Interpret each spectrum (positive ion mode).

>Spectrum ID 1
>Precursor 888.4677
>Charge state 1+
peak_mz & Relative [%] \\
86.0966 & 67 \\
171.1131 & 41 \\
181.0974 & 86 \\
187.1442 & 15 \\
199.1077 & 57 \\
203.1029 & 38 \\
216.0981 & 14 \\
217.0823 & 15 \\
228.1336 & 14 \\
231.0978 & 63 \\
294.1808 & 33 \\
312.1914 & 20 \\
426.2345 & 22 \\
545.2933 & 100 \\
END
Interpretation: Ion C38H66N9O15+, likely [M+H]+ of C38H65N9O15; structure open. Likely class: Polypeptides. Retention 2.4 min.
Peak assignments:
  m/z 86.0966 C5H12N+
  m/z 171.1131 C8H15N2O2+
  m/z 181.0974 C9H13N2O2+
  m/z 187.1442 C9H19N2O2+
  m/z 199.1077 C9H15N2O3+
  m/z 228.1336 C10H18N3O3+
  m/z 294.1808 C15H24N3O3+

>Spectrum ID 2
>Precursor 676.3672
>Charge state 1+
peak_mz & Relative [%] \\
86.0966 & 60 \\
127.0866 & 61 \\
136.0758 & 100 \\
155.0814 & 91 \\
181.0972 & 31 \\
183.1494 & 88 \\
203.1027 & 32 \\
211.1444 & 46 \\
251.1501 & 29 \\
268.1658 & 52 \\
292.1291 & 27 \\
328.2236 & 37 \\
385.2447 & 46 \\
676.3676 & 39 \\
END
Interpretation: Tentative composition C30H51N7NaO9+. This scan alone may not settle the call. Retention 2.4 min.
Ranked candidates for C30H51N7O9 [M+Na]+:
  CCC(C)C(NC(=O)C(N)CC(N)=O)C(=O)N1CCCC1C(=O)N1CCCC1C(=O)NC(CC(C)C)C(=O)NC(C(=O)O)C(C)O 0.24
  CC(C)CC(NC(=O)C1CCCN1C(=O)C1CCCN1C(=O)C(CC(C)C)NC(=O)C(N)CC(N)=O)C(=O)NC(C(=O)O)C(C)O 0.03
  other 0.73
Peak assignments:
  m/z 86.0966 C5H12N+
  m/z 127.0866 C6H11N2O+
  m/z 136.0758 C8H10NO+
  m/z 155.0814 C7H11N2O2+
  m/z 181.0972 C9H13N2O2+
  m/z 183.1494 C10H19N2O+
  m/z 211.1444 C11H19N2O2+
  m/z 676.3676 C30H51N7NaO9+ precursor

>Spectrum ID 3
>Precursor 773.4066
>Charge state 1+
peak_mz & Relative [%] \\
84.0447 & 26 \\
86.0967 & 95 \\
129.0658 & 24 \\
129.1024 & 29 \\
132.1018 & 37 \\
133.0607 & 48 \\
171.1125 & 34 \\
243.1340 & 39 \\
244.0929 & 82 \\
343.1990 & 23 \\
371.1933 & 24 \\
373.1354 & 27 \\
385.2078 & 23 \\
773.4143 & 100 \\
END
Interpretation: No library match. No confident formula. Small ions: 129.1024 C6H13N2O+, 129.0658 C5H9N2O2+, 86.0967 C5H12N+, 84.0447 C4H6NO+. Commonly read as 86.0967 (leucine or isoleucine immonium), 84.0447 (glutamate or glutamine fragment), though other structures fit. Retention 2.4 min.

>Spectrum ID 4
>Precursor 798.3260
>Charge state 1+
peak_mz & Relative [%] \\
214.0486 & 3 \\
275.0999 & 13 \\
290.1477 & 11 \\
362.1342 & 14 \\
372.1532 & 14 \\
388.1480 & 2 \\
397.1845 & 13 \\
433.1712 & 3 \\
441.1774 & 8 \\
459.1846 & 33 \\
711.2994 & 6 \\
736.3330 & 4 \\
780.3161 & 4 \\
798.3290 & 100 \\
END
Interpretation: Ion C35H49N7NaO13+, likely [M+Na]+ of C35H49N7O13; structure open. This ion alone may not settle the call. Retention 2.4 min.
Peak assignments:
  m/z 780.3161 C35H47N7NaO12+ (H2O lost)
  m/z 798.3290 C35H49N7NaO13+ precursor

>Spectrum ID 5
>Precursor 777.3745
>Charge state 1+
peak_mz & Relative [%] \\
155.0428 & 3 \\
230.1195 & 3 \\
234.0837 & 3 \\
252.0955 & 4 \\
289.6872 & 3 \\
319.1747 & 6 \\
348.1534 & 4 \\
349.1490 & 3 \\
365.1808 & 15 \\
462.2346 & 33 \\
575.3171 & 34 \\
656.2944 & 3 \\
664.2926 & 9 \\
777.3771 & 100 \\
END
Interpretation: Tentative composition C33H54N8NaO12+. Retention 2.5 min.

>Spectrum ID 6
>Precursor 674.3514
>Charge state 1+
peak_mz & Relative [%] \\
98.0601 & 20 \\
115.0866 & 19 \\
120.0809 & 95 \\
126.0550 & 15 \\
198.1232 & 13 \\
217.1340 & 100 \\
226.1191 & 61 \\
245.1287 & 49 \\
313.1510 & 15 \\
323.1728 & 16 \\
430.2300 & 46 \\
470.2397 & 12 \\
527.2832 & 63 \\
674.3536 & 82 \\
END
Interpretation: [M+H]+ of C32H47N7O9; probably CC(C)C(NC(=O)C(CO)NC(=O)C(CCC(N)=O)NC(=O)C1CCCN1C(=O)C1CCCN1C(=O)C(N)Cc1ccccc1)C(=O)O or a near isomer. Likely class: Polypeptides. Retention 2.5 min.
Ranked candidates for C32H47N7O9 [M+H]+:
  CC(C)C(NC(=O)C(CO)NC(=O)C(CCC(N)=O)NC(=O)C1CCCN1C(=O)C1CCCN1C(=O)C(N)Cc1ccccc1)C(=O)O 0.75
  other 0.25
Peak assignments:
  m/z 98.0601 C5H8NO+
  m/z 115.0866 C5H11N2O+
  m/z 120.0809 C8H10N+
  m/z 126.0550 C6H8NO2+
  m/z 198.1232 C9H16N3O2+
  m/z 217.1340 C13H17N2O+
  m/z 226.1191 C10H16N3O3+
  m/z 245.1287 C14H17N2O2+
  m/z 430.2300 C18H32N5O7+
  m/z 527.2832 C23H39N6O8+
  m/z 674.3536 C32H48N7O9+ precursor

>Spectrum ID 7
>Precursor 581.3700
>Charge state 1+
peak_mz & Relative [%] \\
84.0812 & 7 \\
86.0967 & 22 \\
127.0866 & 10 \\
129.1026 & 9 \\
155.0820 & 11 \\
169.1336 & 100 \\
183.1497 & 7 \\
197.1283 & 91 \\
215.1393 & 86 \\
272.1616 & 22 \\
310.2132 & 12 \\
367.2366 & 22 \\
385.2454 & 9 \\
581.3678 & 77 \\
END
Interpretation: Tentatively CC(C)CC(NC(=O)C(NC(=O)C1CCCN1)C(C)C)C(=O)NCC(=O)N1CCCC1C(=O)NC(C(=O)O)C(C)C or a related isomer (C28H48N6O7, [M+H]+). Likely class: Polypeptides. Retention 2.5 min.
Ranked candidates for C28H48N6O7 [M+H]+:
  CC(C)CC(NC(=O)C(NC(=O)C1CCCN1)C(C)C)C(=O)NCC(=O)N1CCCC1C(=O)NC(C(=O)O)C(C)C 0.42
  other 0.58
Peak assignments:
  m/z 84.0812 C5H10N+
  m/z 86.0967 C5H12N+
  m/z 127.0866 C6H11N2O+
  m/z 129.1026 C6H13N2O+
  m/z 155.0820 C7H11N2O2+
  m/z 169.1336 C9H17N2O+
  m/z 183.1497 C10H19N2O+
  m/z 197.1283 C10H17N2O2+
  m/z 215.1393 C10H19N2O3+
  m/z 272.1616 C12H22N3O4+
  m/z 310.2132 C16H28N3O3+
  m/z 367.2366 C20H33NO5+•
  m/z 385.2454 C18H33N4O5+
  m/z 581.3678 C28H49N6O7+ precursor

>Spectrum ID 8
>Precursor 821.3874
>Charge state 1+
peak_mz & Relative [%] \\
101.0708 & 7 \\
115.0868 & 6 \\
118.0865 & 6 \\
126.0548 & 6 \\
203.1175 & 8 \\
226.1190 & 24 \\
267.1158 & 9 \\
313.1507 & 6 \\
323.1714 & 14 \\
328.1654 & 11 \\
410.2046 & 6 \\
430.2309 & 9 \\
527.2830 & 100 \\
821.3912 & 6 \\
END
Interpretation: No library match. No confident formula. Small ions: 118.0865 C5H12NO2+, 115.0868 C5H11N2O+, 101.0708 C4H9N2O+. Retention 2.5 min.

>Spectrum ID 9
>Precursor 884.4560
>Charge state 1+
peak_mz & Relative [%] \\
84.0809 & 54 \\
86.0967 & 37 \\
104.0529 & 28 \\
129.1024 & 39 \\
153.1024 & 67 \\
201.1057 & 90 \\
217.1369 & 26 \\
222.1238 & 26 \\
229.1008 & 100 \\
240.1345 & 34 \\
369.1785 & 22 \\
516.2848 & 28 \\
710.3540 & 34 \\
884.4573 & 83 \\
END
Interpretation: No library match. No confident formula. Small ions: 86.0967 C5H12N+, 84.0809 C5H10N+. Commonly read as 86.0967 (leucine or isoleucine immonium), 84.0809 (lysine or pipecolate immonium), though other structures fit. Retention 2.5 min.

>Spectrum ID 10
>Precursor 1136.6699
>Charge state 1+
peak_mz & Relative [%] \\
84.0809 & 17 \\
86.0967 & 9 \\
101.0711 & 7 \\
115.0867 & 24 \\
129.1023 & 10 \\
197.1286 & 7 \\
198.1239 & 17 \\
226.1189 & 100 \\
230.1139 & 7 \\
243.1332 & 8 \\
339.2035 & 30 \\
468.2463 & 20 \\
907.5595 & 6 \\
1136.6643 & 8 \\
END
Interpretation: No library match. No confident formula. Small ions: 115.0867 C5H11N2O+, 101.0711 C4H9N2O+, 86.0967 C5H12N+, 84.0809 C5H10N+. Commonly read as 84.0809 (lysine or pipecolate immonium), though other structures fit. Retention 2.6 min.

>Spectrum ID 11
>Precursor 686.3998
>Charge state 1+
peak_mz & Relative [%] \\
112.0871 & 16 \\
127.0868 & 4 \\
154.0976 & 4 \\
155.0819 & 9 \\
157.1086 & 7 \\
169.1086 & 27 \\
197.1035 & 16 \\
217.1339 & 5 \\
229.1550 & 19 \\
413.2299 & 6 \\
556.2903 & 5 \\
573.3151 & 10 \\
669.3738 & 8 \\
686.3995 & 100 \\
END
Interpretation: Tentatively CCC(C)C(NC(=O)C1CCCN1C(=O)C(Cc1ccccc1)NC(=O)C1CCCN1C(=O)CNC(=O)C(N)CCCNC(=N)N)C(=O)O or a related isomer (C33H51N9O7, [M+H]+). Likely class: Polypeptides. Retention 2.6 min.
Ranked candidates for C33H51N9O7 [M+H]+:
  CCC(C)C(NC(=O)C1CCCN1C(=O)C(Cc1ccccc1)NC(=O)C1CCCN1C(=O)CNC(=O)C(N)CCCNC(=N)N)C(=O)O 0.69
  other 0.31
Peak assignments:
  m/z 112.0871 C5H10N3+
  m/z 127.0868 C6H11N2O+
  m/z 154.0976 C7H12N3O+
  m/z 155.0819 C7H11N2O2+
  m/z 157.1086 C6H13N4O+
  m/z 169.1086 C7H13N4O+
  m/z 197.1035 C8H13N4O2+
  m/z 217.1339 C13H17N2O+
  m/z 229.1550 C11H21N2O3+
  m/z 669.3738 C33H49N8O7+ (NH3 lost)
  m/z 686.3995 C33H52N9O7+ precursor

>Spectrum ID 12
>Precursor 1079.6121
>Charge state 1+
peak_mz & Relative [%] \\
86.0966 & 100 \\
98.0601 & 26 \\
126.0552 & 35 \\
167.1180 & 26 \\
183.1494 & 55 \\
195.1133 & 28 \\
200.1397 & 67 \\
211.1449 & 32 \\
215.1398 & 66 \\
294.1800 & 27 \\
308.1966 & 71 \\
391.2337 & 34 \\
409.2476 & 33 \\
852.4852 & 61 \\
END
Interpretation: Tentatively CCC(C)C(NC(=O)C(N)CC(N)=O)C(=O)N1CCCC1C(=O)N1CCCC1C(=O)NC(CC(C)C)C(=O)NC(C(=O)NC(CCC(N)=O)C(=O)NC(C(=O)N1CCCC1C(=O)NC(C(=O)O)C(C)C)C(C)O)C(C)O or a related isomer (C49H82N12O15, [M+H]+). Retention 2.6 min.
Ranked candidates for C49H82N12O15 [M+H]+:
  CCC(C)C(NC(=O)C(N)CC(N)=O)C(=O)N1CCCC1C(=O)N1CCCC1C(=O)NC(CC(C)C)C(=O)NC(C(=O)NC(CCC(N)=O)C(=O)NC(C(=O)N1CCCC1C(=O)NC(C(=O)O)C(C)C)C(C)O)C(C)O 0.29
  other 0.71
Peak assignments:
  m/z 86.0966 C5H12N+
  m/z 98.0601 C5H8NO+
  m/z 126.0552 C6H8NO2+
  m/z 167.1180 C9H15N2O+
  m/z 183.1494 C10H19N2O+
  m/z 195.1133 C10H15N2O2+
  m/z 200.1397 C9H18N3O2+
  m/z 211.1449 C11H19N2O2+
  m/z 215.1398 C10H19N2O3+
  m/z 308.1966 C16H26N3O3+

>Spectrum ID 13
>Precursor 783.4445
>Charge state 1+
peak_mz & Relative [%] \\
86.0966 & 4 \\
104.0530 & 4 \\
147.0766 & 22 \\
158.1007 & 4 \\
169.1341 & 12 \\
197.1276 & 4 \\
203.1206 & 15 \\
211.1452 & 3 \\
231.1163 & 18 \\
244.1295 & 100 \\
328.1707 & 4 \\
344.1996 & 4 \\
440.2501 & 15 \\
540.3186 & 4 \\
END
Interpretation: Ion C36H63N8O9S+, likely [M+H]+ of C36H62N8O9S; structure open. Retention 2.7 min.
Peak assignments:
  m/z 86.0966 C5H12N+
  m/z 147.0766 C5H11N2O3+
  m/z 158.1007 C8H16NS+
  m/z 169.1341 C9H17N2O+
  m/z 197.1276 C10H17N2O2+
  m/z 203.1206 C9H19N2OS+

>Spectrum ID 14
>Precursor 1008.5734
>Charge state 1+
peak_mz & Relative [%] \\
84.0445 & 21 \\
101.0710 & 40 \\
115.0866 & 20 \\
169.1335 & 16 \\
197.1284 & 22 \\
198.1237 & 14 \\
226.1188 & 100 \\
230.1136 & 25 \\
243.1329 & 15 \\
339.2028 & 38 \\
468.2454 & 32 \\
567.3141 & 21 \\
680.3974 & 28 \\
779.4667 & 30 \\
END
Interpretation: Tentatively CCC(C)C(NC(=O)C(CCC(=O)O)NC(=O)C(CC(C)C)NC(=O)C(CCC(N)=O)NC(=O)C1CCCN1C(=O)C(N)C(C)C)C(=O)NC(C(=O)N1CCCC1C(=O)NC(CC(N)=O)C(=O)O)C(C)C or a related isomer (C46H77N11O14, [M+H]+). Retention 2.7 min.
Ranked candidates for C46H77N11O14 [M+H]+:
  CCC(C)C(NC(=O)C(CCC(=O)O)NC(=O)C(CC(C)C)NC(=O)C(CCC(N)=O)NC(=O)C1CCCN1C(=O)C(N)C(C)C)C(=O)NC(C(=O)N1CCCC1C(=O)NC(CC(N)=O)C(=O)O)C(C)C 0.24
  other 0.76
Peak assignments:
  m/z 84.0445 C4H6NO+
  m/z 101.0710 C4H9N2O+
  m/z 115.0866 C5H11N2O+
  m/z 169.1335 C9H17N2O+
  m/z 197.1284 C10H17N2O2+
  m/z 198.1237 C9H16N3O2+
  m/z 226.1188 C10H16N3O3+

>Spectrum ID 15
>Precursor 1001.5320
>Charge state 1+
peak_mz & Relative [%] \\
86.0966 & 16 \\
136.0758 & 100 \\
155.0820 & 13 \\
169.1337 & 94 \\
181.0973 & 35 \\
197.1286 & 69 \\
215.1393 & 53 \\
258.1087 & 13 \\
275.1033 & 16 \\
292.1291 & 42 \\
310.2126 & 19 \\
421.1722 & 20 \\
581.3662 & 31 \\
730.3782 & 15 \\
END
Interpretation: [M+H]+ of C47H72N10O14; probably CC(C)CC(NC(=O)C(NC(=O)C1CCCN1C(=O)C(CCC(=O)O)NC(=O)C(CCC(N)=O)NC(=O)C(N)Cc1ccc(O)cc1)C(C)C)C(=O)NCC(=O)N1CCCC1C(=O)NC(C(=O)O)C(C)C or a near isomer. Likely class: Carboxylic acids and derivatives. Retention 2.7 min.
Ranked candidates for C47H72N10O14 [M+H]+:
  CC(C)CC(NC(=O)C(NC(=O)C1CCCN1C(=O)C(CCC(=O)O)NC(=O)C(CCC(N)=O)NC(=O)C(N)Cc1ccc(O)cc1)C(C)C)C(=O)NCC(=O)N1CCCC1C(=O)NC(C(=O)O)C(C)C 0.71
  other 0.29
Peak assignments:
  m/z 86.0966 C5H12N+
  m/z 136.0758 C8H10NO+
  m/z 155.0820 C7H11N2O2+
  m/z 169.1337 C9H17N2O+
  m/z 181.0973 C9H13N2O2+
  m/z 197.1286 C10H17N2O2+
  m/z 215.1393 C10H19N2O3+
  m/z 310.2126 C16H28N3O3+

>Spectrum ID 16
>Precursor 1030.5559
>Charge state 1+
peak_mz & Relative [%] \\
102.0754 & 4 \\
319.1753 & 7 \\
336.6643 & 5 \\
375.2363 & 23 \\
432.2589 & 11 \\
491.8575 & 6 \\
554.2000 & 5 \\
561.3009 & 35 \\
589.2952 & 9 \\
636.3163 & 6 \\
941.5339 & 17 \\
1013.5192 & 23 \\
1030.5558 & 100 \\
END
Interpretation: Composition C46H77N11NaO14+; not identified further. This ion alone may not settle the call. Retention 2.7 min.

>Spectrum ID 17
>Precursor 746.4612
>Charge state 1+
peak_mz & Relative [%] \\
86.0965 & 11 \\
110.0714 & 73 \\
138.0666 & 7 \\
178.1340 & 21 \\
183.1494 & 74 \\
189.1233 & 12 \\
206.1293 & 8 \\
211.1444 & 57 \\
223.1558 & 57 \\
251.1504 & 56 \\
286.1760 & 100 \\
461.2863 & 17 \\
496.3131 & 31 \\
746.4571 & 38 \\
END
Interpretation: Tentative composition C36H60N9O8+. Retention 2.7 min.
Peak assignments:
  m/z 86.0965 C5H12N+
  m/z 110.0714 C5H8N3+
  m/z 138.0666 C6H8N3O+
  m/z 178.1340 C10H16N3+
  m/z 183.1494 C10H19N2O+
  m/z 189.1233 C8H17N2O3+
  m/z 206.1293 C11H16N3O+
  m/z 211.1444 C11H19N2O2+
  m/z 223.1558 C11H19N4O+
  m/z 746.4571 C36H60N9O8+ precursor

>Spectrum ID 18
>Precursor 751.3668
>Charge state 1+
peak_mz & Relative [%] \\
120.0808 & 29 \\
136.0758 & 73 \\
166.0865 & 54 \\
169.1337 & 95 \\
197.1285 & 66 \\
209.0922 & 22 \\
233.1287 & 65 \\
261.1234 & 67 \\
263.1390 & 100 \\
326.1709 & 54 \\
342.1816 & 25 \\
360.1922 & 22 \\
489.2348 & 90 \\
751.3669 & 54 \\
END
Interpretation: [M+H]+ of C38H50N6O10; probably CC(C)C(NC(=O)C1CCCN1C(=O)C(N)Cc1ccc(O)cc1)C(=O)NC(CCC(=O)O)C(=O)N1CCCC1C(=O)NC(Cc1ccccc1)C(=O)O or a near isomer. Likely class: Carboxylic acids and derivatives. Retention 2.7 min.
Ranked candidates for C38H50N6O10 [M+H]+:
  CC(C)C(NC(=O)C1CCCN1C(=O)C(N)Cc1ccc(O)cc1)C(=O)NC(CCC(=O)O)C(=O)N1CCCC1C(=O)NC(Cc1ccccc1)C(=O)O 0.79
  other 0.21
Peak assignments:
  m/z 120.0808 C8H10N+
  m/z 136.0758 C8H10NO+
  m/z 166.0865 C9H12NO2+
  m/z 169.1337 C9H17N2O+
  m/z 197.1285 C10H17N2O2+
  m/z 209.0922 C10H13N2O3+
  m/z 233.1287 C13H17N2O2+
  m/z 261.1234 C14H17N2O3+
  m/z 263.1390 C14H19N2O3+
  m/z 326.1709 C15H24N3O5+
  m/z 342.1816 C19H24N3O3+
  m/z 360.1922 C19H26N3O4+
  m/z 489.2348 C24H33N4O7+
  m/z 751.3669 C38H51N6O10+ precursor

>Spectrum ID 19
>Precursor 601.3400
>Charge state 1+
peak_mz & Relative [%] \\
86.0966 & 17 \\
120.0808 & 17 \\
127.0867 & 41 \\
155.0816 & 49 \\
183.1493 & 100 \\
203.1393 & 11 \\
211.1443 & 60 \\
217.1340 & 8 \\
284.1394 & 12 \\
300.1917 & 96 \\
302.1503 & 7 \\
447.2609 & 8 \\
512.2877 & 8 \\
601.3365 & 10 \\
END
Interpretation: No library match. No confident formula. Small ions: 120.0808 C8H10N+, 86.0966 C5H12N+. Commonly read as 120.0808 (phenylalanine immonium), 86.0966 (leucine or isoleucine immonium), though other structures fit. Retention 2.7 min.

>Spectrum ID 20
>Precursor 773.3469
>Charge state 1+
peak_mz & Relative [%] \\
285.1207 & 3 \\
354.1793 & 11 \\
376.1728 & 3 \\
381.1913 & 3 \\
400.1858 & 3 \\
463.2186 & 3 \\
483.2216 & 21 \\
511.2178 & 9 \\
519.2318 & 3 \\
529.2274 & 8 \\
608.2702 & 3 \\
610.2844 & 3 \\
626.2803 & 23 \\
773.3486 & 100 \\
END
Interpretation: Tentatively CC(C)C(NC(=O)C1CCCN1C(=O)C(N)Cc1ccc(O)cc1)C(=O)NC(CCC(=O)O)C(=O)N1CCCC1C(=O)NC(Cc1ccccc1)C(=O)O or a related isomer (C38H50N6O10, [M+Na]+). Retention 2.7 min.
Ranked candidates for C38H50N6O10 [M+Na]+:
  CC(C)C(NC(=O)C1CCCN1C(=O)C(N)Cc1ccc(O)cc1)C(=O)NC(CCC(=O)O)C(=O)N1CCCC1C(=O)NC(Cc1ccccc1)C(=O)O 0.54
  CC(C)C(NC(=O)C(N)Cc1ccc(O)cc1)C(=O)N1CCCC1C(=O)NC(CCC(=O)O)C(=O)N1CCCC1C(=O)NC(Cc1ccccc1)C(=O)O 0.08
  other 0.38

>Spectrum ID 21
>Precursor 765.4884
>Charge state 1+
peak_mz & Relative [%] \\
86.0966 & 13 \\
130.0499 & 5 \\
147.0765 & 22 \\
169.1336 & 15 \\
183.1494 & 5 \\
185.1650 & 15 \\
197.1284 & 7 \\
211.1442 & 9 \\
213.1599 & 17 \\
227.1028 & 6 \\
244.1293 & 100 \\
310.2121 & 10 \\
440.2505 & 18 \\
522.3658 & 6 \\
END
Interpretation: Ion C37H65N8O9+, likely [M+H]+ of C37H64N8O9; structure open. Retention 2.8 min.
Peak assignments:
  m/z 86.0966 C5H12N+
  m/z 130.0499 C5H8NO3+
  m/z 147.0765 C5H11N2O3+
  m/z 169.1336 C9H17N2O+
  m/z 183.1494 C10H19N2O+
  m/z 185.1650 C10H21N2O+
  m/z 197.1284 C10H17N2O2+
  m/z 211.1442 C11H19N2O2+
  m/z 213.1599 C11H21N2O2+
  m/z 310.2121 C16H28N3O3+
  m/z 440.2505 C20H34N5O6+

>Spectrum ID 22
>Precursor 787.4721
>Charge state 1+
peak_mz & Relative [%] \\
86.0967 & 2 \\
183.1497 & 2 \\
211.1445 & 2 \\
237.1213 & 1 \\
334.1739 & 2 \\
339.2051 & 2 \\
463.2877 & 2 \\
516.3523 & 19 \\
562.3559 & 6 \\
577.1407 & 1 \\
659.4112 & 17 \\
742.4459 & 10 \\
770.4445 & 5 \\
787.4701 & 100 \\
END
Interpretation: Tentative composition C37H64N8NaO9+. Retention 2.8 min.
Peak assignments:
  m/z 86.0967 C5H12N+
  m/z 183.1497 C10H19N2O+
  m/z 742.4459 C36H61N7NaO8+ (CH3NO lost)
  m/z 770.4445 C37H61N7NaO9+ (NH3 lost)
  m/z 787.4701 C37H64N8NaO9+ precursor

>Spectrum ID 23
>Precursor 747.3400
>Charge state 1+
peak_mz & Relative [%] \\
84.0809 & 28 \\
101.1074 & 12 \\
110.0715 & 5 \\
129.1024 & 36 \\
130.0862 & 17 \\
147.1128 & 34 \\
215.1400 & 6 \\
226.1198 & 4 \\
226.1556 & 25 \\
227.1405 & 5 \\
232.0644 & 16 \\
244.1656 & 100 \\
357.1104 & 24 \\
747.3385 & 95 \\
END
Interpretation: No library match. No confident formula. Small ions: 147.1128 C6H15N2O2+, 129.1024 C6H13N2O+, 101.1074 C5H13N2+, 84.0809 C5H10N+. Commonly read as 84.0809 (lysine or pipecolate immonium), though other structures fit. Retention 2.8 min.

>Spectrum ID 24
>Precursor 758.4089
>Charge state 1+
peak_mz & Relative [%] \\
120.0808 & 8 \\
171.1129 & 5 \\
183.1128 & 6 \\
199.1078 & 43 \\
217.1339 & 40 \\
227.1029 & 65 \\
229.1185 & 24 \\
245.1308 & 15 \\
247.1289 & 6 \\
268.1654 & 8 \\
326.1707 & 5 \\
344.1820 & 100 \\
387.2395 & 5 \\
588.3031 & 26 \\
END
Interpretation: Ion C37H56N7O10+, likely [M+H]+ of C37H55N7O10; structure open. Retention 2.8 min.
Ranked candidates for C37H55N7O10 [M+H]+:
  CC(NC(=O)C(N)C(C)C)C(=O)N1CCCC1C(=O)NC(Cc1ccccc1)C(=O)N1CCCC1C(=O)NC(CCC(=O)O)C(=O)NC(C(=O)O)C(C)C (in silico) 0.15
  other 0.85
Peak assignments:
  m/z 120.0808 C8H10N+
  m/z 171.1129 C8H15N2O2+
  m/z 183.1128 C9H15N2O2+
  m/z 199.1078 C9H15N2O3+
  m/z 217.1339 C13H17N2O+
  m/z 268.1654 C13H22N3O3+
  m/z 588.3031 C29H42N5O8+

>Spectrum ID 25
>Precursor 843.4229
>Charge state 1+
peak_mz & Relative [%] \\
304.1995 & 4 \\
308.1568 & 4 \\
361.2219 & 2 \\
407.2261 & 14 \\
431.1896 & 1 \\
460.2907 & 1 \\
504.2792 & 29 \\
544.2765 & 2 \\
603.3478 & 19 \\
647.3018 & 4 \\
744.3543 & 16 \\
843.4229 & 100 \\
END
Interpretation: Tentative composition C38H60N8NaO12+. Retention 2.8 min.
Ranked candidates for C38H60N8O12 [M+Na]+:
  CC(C)CC(NC(=O)C(NC(=O)C1CCCN1C(=O)C(CCC(=O)O)NC(=O)C1CCC(=O)N1)C(C)C)C(=O)NCC(=O)N1CCCC1C(=O)NC(C(=O)O)C(C)C (in silico) 0.10
  other 0.90

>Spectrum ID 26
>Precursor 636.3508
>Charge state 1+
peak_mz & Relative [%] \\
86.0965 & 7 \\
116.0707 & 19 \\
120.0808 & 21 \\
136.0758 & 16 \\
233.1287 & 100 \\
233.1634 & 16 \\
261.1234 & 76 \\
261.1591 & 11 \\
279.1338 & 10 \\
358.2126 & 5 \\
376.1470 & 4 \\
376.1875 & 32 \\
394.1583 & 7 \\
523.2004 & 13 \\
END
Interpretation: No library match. No confident formula. Small ions: 120.0808 C8H10N+, 116.0707 C5H10NO2+, 86.0965 C5H12N+. Commonly read as 120.0808 (phenylalanine immonium), though other structures fit. Retention 2.8 min.

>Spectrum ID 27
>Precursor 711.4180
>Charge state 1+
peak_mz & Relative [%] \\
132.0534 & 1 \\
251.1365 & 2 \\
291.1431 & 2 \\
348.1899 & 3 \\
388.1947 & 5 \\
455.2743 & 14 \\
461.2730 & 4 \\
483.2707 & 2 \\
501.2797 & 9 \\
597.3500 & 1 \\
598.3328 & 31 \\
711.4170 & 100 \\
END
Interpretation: Ion C34H56N8NaO7+, likely [M+Na]+ of C34H56N8O7; structure open. Retention 2.8 min.
Ranked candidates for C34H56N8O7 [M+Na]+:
  CC(C)CC(NC(=O)C1CCCN1C(=O)C(CC(C)C)NC(=O)C1CCCN1C(=O)C(CC(C)C)NC(=O)C(N)Cc1cnc[nH]1)C(=O)O 0.27
  other 0.73
Peak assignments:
  m/z 132.0534 C5H7N3Na+
  m/z 711.4170 C34H56N8NaO7+ precursor

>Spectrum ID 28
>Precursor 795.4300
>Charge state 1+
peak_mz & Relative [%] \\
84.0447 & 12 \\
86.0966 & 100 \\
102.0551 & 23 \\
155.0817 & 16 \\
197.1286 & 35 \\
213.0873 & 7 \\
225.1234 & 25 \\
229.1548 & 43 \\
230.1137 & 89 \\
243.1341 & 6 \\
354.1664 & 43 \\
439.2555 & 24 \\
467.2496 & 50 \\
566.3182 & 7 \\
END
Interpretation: Tentative composition C36H59N8O12+. This scan alone may not settle the call. Retention 2.8 min.
Peak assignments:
  m/z 84.0447 C4H6NO+
  m/z 86.0966 C5H12N+
  m/z 102.0551 C4H8NO2+
  m/z 155.0817 C7H11N2O2+
  m/z 197.1286 C10H17N2O2+
  m/z 225.1234 C11H17N2O3+
  m/z 229.1548 C11H21N2O3+

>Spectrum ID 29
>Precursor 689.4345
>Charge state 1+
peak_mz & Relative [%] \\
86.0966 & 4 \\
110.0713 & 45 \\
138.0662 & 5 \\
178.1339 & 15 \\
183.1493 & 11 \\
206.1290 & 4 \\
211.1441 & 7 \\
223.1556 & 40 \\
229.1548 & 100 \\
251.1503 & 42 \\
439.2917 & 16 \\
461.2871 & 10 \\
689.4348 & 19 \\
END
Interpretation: Tentatively CC(C)CC(NC(=O)C1CCCN1C(=O)C(CC(C)C)NC(=O)C1CCCN1C(=O)C(CC(C)C)NC(=O)C(N)Cc1cnc[nH]1)C(=O)O or a related isomer (C34H56N8O7, [M+H]+). Retention 2.8 min.
Ranked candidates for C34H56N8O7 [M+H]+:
  CC(C)CC(NC(=O)C1CCCN1C(=O)C(CC(C)C)NC(=O)C1CCCN1C(=O)C(CC(C)C)NC(=O)C(N)Cc1cnc[nH]1)C(=O)O 0.31
  CC(C)CC(N)C(=O)NC(Cc1cnc[nH]1)C(=O)NC(CC(C)C)C(=O)N1CCCC1C(=O)NC(CC(C)C)C(=O)N1CCCC1C(=O)O 0.04
  other 0.65
Peak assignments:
  m/z 86.0966 C5H12N+
  m/z 110.0713 C5H8N3+
  m/z 138.0662 C6H8N3O+
  m/z 178.1339 C10H16N3+
  m/z 183.1493 C10H19N2O+
  m/z 206.1290 C11H16N3O+
  m/z 211.1441 C11H19N2O2+
  m/z 223.1556 C11H19N4O+
  m/z 229.1548 C11H21N2O3+
  m/z 461.2871 C23H37N6O4+
  m/z 689.4348 C34H57N8O7+ precursor

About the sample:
Instrument: Q Exactive
Run type: medium control
Medium: LB
Dataset: Pseud Bac timecourse
MassIVE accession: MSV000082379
